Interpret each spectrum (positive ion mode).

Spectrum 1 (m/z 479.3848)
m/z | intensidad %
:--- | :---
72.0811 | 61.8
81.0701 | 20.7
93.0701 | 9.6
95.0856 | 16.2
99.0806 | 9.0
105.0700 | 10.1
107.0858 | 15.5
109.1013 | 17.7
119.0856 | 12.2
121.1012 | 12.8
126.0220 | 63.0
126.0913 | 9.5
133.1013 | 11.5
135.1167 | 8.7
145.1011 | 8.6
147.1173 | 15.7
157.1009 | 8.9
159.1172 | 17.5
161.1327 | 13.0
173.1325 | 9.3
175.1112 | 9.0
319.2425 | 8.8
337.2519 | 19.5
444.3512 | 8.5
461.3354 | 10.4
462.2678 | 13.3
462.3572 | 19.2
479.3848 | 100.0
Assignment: Likely Putrescine-CA, CC(CCC(=O)NCCCCN)C1CCC2C3C(O)CC4CC(O)CCC4(C)C3CC(O)C12C or a close isomer (C28H50N2O4, [M+H]+). (p = 0.85). tR 3.2 min.
Peak assignments: m/z 72.0811 C4H10N+; m/z 81.0701 C6H9+; m/z 93.0701 C7H9+; m/z 95.0856 C7H11+; m/z 99.0806 C6H11O+; m/z 105.0700 C8H9+; m/z 107.0858 C8H11+; m/z 109.1013 C8H13+; m/z 119.0856 C9H11+; m/z 121.1012 C9H13+; m/z 126.0913 C7H12NO+; m/z 133.1013 C10H13+; m/z 135.1167 C10H15+; m/z 145.1011 C11H13+; m/z 147.1173 C11H15+; m/z 157.1009 C12H13+; m/z 159.1172 C12H15+; m/z 161.1327 C12H17+; m/z 173.1325 C13H17+; m/z 175.1112 C12H15O+; m/z 462.3572 C28H48NO4+ (NH3 lost); m/z 479.3848 precursor
Ranked candidates for C28H50N2O4 [M+H]+: CC(CCC(=O)NCCCCN)C1CCC2C3C(O)C(O)C4CC(O)CCC4(C)C3CCC12C (in silico), p=0.12; Putrescine-CA, CC(CCC(=O)NCCCCN)C1CCC2C3C(O)CC4CC(O)CCC4(C)C3CC(O)C12C, p=0.03; something else, p=0.85

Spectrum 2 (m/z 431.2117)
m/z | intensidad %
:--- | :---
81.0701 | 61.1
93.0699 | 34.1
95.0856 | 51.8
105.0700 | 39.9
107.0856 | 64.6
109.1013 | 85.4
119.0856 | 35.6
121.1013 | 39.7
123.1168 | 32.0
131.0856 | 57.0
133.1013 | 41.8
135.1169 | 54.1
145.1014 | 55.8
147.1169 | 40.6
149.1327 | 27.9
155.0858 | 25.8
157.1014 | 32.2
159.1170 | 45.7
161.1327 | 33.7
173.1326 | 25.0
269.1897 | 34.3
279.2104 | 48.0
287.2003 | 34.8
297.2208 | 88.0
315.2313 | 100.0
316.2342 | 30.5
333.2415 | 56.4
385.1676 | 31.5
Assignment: Tentative composition C21H35O7S+. This ion alone may not settle the call. (p = 0.62). tR 3.2 min.
Peak assignments: m/z 81.0701 C6H9+; m/z 93.0699 C7H9+; m/z 95.0856 C7H11+; m/z 105.0700 C8H9+; m/z 107.0856 C8H11+; m/z 109.1013 C8H13+; m/z 119.0856 C9H11+; m/z 121.1013 C9H13+; m/z 123.1168 C9H15+; m/z 131.0856 C10H11+; m/z 133.1013 C10H13+; m/z 135.1169 C10H15+; m/z 145.1014 C11H13+; m/z 147.1169 C11H15+; m/z 149.1327 C11H17+; m/z 155.0858 C12H11+; m/z 157.1014 C12H13+; m/z 159.1170 C12H15+; m/z 161.1327 C12H17+; m/z 173.1326 C13H17+; m/z 269.1897 C19H25O+; m/z 287.2003 C19H27O2+; m/z 333.2415 C21H33O3+ (H2O4S lost); m/z 385.1676 C19H29O6S+ (C2H6O lost)

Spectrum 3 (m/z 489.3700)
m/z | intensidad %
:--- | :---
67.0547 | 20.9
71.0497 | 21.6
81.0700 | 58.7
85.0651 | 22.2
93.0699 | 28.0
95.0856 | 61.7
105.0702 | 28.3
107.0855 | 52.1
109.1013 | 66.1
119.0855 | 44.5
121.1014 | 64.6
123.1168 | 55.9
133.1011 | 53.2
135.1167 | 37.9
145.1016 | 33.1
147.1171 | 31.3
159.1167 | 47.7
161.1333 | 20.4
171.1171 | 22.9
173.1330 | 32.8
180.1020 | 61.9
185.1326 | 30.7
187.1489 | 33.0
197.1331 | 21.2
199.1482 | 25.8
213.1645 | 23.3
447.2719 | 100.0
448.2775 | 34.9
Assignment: By mass alone: 173.1330 C13H17+, 171.1171 C13H15+, 161.1333 C12H17+, 159.1167 C12H15+, 147.1171 C11H15+, 145.1016 C11H13+, 135.1167 C10H15+, 133.1011 C10H13+, 123.1168 C9H15+, 121.1014 C9H13+, 119.0855 C9H11+, 109.1013 C8H13+, 107.0855 C8H11+, 105.0702 C8H9+, 95.0856 C7H11+, 93.0699 C7H9+, 85.0651 C5H9O+, 81.0700 C6H9+, 71.0497 C4H7O+, 67.0547 C5H7+. tR 3.3 min.

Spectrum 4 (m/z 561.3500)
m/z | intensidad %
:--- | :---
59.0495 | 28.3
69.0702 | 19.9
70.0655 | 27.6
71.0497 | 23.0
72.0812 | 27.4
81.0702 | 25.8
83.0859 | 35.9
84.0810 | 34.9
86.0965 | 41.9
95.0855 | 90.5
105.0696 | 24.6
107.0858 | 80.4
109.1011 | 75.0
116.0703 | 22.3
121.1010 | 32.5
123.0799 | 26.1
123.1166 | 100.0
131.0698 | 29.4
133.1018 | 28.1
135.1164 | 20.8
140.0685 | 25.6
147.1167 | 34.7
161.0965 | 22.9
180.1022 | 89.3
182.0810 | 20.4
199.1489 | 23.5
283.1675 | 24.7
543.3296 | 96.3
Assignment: By mass alone: 147.1167 C11H15+, 135.1164 C10H15+, 133.1018 C10H13+, 123.1166 C9H15+, 121.1010 C9H13+, 116.0703 C5H10NO2+, 109.1011 C8H13+, 107.0858 C8H11+, 105.0696 C8H9+, 95.0855 C7H11+, 86.0965 C5H12N+, 84.0810 C5H10N+, 83.0859 C6H11+, 81.0702 C6H9+, 72.0812 C4H10N+, 71.0497 C4H7O+, 70.0655 C4H8N+, 69.0702 C5H9+, 59.0495 C3H7O+. Often a marker: 86.0965 (leucine or isoleucine immonium), 84.0810 (lysine or pipecolate immonium), 70.0655 (proline immonium); isomers are possible. tR 3.3 min.

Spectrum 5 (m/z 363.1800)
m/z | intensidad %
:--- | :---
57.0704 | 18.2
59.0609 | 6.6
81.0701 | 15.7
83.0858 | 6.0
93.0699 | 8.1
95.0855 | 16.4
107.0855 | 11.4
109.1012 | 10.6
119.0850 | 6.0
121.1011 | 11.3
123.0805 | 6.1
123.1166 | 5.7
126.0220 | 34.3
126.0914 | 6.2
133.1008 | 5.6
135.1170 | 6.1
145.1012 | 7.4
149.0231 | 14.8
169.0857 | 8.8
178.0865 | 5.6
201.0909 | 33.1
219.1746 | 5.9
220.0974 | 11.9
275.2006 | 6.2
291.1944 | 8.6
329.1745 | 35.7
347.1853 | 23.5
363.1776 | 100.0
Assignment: By mass alone: 145.1012 C11H13+, 135.1170 C10H15+, 133.1008 C10H13+, 123.1166 C9H15+, 121.1011 C9H13+, 119.0850 C9H11+, 109.1012 C8H13+, 107.0855 C8H11+, 95.0855 C7H11+, 93.0699 C7H9+, 83.0858 C6H11+, 81.0701 C6H9+, 59.0609 C2H7N2+, 57.0704 C4H9+. tR 3.4 min.

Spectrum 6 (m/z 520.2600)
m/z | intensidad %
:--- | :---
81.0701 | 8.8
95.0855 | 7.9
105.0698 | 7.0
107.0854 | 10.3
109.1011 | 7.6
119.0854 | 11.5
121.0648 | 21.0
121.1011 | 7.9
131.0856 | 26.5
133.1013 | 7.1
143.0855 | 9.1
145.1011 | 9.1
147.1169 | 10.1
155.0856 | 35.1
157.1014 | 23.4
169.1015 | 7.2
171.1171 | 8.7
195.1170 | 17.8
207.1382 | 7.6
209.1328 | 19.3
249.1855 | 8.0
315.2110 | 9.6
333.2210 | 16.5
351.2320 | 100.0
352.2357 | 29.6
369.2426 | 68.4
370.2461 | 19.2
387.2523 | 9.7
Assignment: By mass alone: 171.1171 C13H15+, 169.1015 C13H13+, 157.1014 C12H13+, 155.0856 C12H11+, 147.1169 C11H15+, 145.1011 C11H13+, 143.0855 C11H11+, 133.1013 C10H13+, 131.0856 C10H11+, 121.1011 C9H13+, 119.0854 C9H11+, 109.1011 C8H13+, 107.0854 C8H11+, 105.0698 C8H9+, 95.0855 C7H11+, 81.0701 C6H9+. tR 3.4 min.

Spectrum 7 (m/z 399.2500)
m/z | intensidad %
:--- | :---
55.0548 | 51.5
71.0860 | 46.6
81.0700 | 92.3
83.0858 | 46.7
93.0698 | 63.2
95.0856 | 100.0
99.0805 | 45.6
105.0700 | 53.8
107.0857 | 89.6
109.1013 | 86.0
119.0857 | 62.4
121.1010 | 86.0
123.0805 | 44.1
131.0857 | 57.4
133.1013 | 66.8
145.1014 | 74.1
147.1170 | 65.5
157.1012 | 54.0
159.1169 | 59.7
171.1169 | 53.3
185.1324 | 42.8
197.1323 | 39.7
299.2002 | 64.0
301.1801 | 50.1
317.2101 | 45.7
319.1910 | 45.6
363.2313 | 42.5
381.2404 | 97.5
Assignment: Losses from the precursor: H2O to 381.2404. By mass alone: 171.1169 C13H15+, 159.1169 C12H15+, 157.1012 C12H13+, 147.1170 C11H15+, 145.1014 C11H13+, 133.1013 C10H13+, 131.0857 C10H11+, 121.1010 C9H13+, 119.0857 C9H11+, 109.1013 C8H13+, 107.0857 C8H11+, 105.0700 C8H9+, 95.0856 C7H11+, 93.0698 C7H9+, 83.0858 C6H11+, 81.0700 C6H9+, 71.0860 C5H11+, 55.0548 C4H7+. Formula candidates: C20H35N2O6+, score 0.27. tR 3.4 min.

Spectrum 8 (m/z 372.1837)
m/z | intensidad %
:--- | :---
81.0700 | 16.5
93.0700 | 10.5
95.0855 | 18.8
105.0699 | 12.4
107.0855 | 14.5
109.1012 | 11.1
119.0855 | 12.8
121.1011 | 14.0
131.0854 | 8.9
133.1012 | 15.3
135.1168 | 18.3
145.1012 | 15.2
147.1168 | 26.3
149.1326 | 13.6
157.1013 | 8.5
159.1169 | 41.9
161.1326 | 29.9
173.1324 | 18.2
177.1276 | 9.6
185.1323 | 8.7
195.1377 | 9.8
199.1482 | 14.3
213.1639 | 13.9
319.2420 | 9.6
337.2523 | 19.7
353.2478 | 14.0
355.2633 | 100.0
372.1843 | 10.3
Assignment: By mass alone: 173.1324 C13H17+, 161.1326 C12H17+, 159.1169 C12H15+, 157.1013 C12H13+, 149.1326 C11H17+, 147.1168 C11H15+, 145.1012 C11H13+, 135.1168 C10H15+, 133.1012 C10H13+, 131.0854 C10H11+, 121.1011 C9H13+, 119.0855 C9H11+, 109.1012 C8H13+, 107.0855 C8H11+, 105.0699 C8H9+, 95.0855 C7H11+, 93.0700 C7H9+, 81.0700 C6H9+. tR 3.5 min.

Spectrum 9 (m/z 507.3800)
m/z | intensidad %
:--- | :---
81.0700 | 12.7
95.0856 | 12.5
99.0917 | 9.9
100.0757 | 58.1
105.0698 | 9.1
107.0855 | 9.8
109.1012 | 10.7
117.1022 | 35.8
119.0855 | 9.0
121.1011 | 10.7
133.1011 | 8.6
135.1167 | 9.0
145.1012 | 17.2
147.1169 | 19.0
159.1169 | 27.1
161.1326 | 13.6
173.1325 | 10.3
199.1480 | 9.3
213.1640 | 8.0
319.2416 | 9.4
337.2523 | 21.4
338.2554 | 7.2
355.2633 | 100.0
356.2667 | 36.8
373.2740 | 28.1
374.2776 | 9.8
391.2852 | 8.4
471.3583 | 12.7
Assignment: Tentative composition C29H51N2O5+. (p = 0.79). tR 3.5 min.
Peak assignments: m/z 81.0700 C6H9+; m/z 95.0856 C7H11+; m/z 99.0917 C5H11N2+; m/z 100.0757 C5H10NO+; m/z 105.0698 C8H9+; m/z 107.0855 C8H11+; m/z 109.1012 C8H13+; m/z 117.1022 C5H13N2O+; m/z 119.0855 C9H11+; m/z 121.1011 C9H13+; m/z 133.1011 C10H13+; m/z 135.1167 C10H15+; m/z 145.1012 C11H13+; m/z 147.1169 C11H15+; m/z 159.1169 C12H15+; m/z 161.1326 C12H17+; m/z 173.1325 C13H17+; m/z 199.1480 C15H19+; m/z 213.1640 C16H21+; m/z 373.2740 C24H37O3+; m/z 391.2852 C24H39O4+; m/z 471.3583 C29H47N2O3+ (2 H2O lost)
Ranked candidates for C29H50N2O5 [M+H]+: CCCCC(=O)NNC(=O)CCC(C)C1CCC2C3C(O)CC4CC(O)CCC4(C)C3CC(O)C12C, p=0.14; something else, p=0.86

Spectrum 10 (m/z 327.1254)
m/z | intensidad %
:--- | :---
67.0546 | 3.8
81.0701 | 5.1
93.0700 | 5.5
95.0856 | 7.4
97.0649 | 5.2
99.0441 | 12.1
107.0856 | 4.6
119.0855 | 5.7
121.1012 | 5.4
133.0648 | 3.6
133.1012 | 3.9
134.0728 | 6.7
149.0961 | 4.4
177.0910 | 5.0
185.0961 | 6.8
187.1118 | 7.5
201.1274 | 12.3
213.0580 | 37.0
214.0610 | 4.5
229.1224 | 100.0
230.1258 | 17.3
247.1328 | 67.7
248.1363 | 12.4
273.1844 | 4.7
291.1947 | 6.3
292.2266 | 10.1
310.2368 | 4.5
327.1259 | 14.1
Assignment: C16H23O5S+; most likely C16H22O5S as [M+H]+. No structure assigned. This ion alone may not settle the call. (p = 0.87). tR 3.6 min.
Peak assignments: m/z 81.0701 C6H9+; m/z 93.0700 C7H9+; m/z 95.0856 C7H11+; m/z 97.0649 C6H9O+; m/z 99.0441 C5H7O2+; m/z 107.0856 C8H11+; m/z 119.0855 C9H11+; m/z 121.1012 C9H13+; m/z 149.0961 C10H13O+; m/z 177.0910 C11H13O2+; m/z 185.0961 C13H13O+; m/z 187.1118 C13H15O+; m/z 201.1274 C14H17O+; m/z 213.0580 C10H13O3S+; m/z 229.1224 C15H17O2+ (CH6O3S lost); m/z 247.1328 C15H19O3+ (CH4O2S lost); m/z 327.1259 precursor

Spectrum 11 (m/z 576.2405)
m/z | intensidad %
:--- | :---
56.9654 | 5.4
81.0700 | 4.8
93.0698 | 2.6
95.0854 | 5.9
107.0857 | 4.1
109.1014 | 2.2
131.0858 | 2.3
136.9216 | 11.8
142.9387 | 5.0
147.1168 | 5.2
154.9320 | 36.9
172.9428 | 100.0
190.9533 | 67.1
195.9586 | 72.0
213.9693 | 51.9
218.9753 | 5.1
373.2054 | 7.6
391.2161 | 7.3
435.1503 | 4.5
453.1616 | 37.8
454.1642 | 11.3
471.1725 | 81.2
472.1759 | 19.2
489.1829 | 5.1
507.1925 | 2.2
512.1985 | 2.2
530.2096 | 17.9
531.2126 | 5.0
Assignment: By mass alone: 147.1168 C11H15+, 95.0854 C7H11+. tR 3.6 min.

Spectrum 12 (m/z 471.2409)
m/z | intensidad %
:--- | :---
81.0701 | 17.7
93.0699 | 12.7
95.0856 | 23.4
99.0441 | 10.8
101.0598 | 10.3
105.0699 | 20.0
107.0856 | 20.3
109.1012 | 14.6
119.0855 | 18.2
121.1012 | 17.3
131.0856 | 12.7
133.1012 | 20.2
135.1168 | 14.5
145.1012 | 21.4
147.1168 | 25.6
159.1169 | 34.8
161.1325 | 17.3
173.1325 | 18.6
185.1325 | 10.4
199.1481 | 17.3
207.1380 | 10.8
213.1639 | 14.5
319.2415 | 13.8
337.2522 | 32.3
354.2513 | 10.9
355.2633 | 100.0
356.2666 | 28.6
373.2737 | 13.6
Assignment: Tentative composition C24H39O7S+. Class: Steroids and steroid derivatives. (p = 0.74). tR 3.6 min.
Peak assignments: m/z 81.0701 C6H9+; m/z 93.0699 C7H9+; m/z 95.0856 C7H11+; m/z 99.0441 C5H7O2+; m/z 101.0598 C5H9O2+; m/z 105.0699 C8H9+; m/z 107.0856 C8H11+; m/z 109.1012 C8H13+; m/z 119.0855 C9H11+; m/z 121.1012 C9H13+; m/z 131.0856 C10H11+; m/z 133.1012 C10H13+; m/z 135.1168 C10H15+; m/z 145.1012 C11H13+; m/z 147.1168 C11H15+; m/z 159.1169 C12H15+; m/z 161.1325 C12H17+; m/z 173.1325 C13H17+; m/z 185.1325 C14H17+; m/z 199.1481 C15H19+; m/z 207.1380 C13H19O2+; m/z 213.1639 C16H21+; m/z 373.2737 C24H37O3+ (H2O4S lost)

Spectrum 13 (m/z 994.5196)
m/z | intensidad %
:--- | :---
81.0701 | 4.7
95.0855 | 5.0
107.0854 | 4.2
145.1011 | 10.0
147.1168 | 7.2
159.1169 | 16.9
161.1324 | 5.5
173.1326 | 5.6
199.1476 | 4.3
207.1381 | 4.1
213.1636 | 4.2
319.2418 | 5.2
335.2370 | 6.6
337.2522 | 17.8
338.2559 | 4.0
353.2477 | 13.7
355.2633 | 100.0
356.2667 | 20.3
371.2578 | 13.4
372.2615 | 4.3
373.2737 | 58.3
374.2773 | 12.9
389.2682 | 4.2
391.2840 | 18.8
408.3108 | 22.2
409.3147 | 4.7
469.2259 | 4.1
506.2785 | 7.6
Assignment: Tentative composition C48H84NO16S2+. This ion alone may not settle the call. (p = 0.87). tR 3.6 min.
Peak assignments: m/z 81.0701 C6H9+; m/z 95.0855 C7H11+; m/z 107.0854 C8H11+; m/z 145.1011 C11H13+; m/z 147.1168 C11H15+; m/z 159.1169 C12H15+; m/z 161.1324 C12H17+; m/z 173.1326 C13H17+; m/z 199.1476 C15H19+; m/z 207.1381 C13H19O2+; m/z 213.1636 C16H21+; m/z 319.2418 C24H31+; m/z 335.2370 C24H31O+; m/z 337.2522 C24H33O+; m/z 353.2477 C24H33O2+; m/z 355.2633 C24H35O2+; m/z 371.2578 C24H35O3+; m/z 373.2737 C24H37O3+; m/z 389.2682 C24H37O4+; m/z 391.2840 C24H39O4+; m/z 408.3108 C24H42NO4+

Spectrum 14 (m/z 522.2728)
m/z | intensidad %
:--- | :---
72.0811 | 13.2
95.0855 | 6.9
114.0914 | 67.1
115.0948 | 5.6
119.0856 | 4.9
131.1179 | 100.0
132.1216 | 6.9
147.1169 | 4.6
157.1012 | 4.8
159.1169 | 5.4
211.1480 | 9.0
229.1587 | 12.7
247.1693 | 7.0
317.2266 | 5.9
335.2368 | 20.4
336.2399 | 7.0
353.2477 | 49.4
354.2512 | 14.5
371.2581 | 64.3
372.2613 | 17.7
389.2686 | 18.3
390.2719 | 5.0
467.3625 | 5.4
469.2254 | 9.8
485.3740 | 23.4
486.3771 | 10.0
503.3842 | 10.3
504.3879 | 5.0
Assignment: Tentative composition C24H44NO9S+. This scan alone may not settle the call. tR 3.6 min.

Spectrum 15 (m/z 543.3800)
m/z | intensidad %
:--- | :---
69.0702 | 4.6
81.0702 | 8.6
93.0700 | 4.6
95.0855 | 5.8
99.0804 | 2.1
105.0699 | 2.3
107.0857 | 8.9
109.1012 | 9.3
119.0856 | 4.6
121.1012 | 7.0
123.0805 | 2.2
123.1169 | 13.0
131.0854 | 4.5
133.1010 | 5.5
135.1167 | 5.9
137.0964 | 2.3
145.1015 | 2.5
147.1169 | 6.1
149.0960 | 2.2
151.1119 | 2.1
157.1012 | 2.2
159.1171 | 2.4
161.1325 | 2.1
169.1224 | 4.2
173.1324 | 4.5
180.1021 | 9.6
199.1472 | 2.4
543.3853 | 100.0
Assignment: By mass alone: 173.1324 C13H17+, 161.1325 C12H17+, 159.1171 C12H15+, 157.1012 C12H13+, 147.1169 C11H15+, 145.1015 C11H13+, 135.1167 C10H15+, 133.1010 C10H13+, 131.0854 C10H11+, 123.1169 C9H15+, 121.1012 C9H13+, 119.0856 C9H11+, 109.1012 C8H13+, 107.0857 C8H11+, 105.0699 C8H9+, 95.0855 C7H11+, 93.0700 C7H9+, 81.0702 C6H9+, 69.0702 C5H9+. Formula candidates: C32H51N2O5+, score 0.27. tR 3.6 min.

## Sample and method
Species: Rattus norvegicus
Acquired on: Q Exactive
Study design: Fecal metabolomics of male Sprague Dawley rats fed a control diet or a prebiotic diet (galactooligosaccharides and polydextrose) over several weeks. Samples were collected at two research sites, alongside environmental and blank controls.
Sample: material: feces
Data set: ONR RatStudy
Keywords: Sleep Deprivation
